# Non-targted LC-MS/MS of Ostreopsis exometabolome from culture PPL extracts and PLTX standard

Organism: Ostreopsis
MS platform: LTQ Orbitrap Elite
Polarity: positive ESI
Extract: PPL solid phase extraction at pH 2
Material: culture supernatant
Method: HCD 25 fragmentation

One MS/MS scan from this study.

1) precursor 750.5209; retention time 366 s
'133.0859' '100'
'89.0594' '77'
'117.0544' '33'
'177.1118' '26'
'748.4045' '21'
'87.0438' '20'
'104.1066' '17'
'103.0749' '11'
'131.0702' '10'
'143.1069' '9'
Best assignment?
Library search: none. Formula: undetermined. Small ions: 143.1069 C8H15O2+, 131.0702 C6H11O3+, 117.0544 C5H9O3+, 104.1066 C5H14NO+, 89.0594 C4H9O2+, 87.0438 C4H7O2+. Possible markers: 104.1066 (choline), 89.0594 (polyethylene glycol unit).
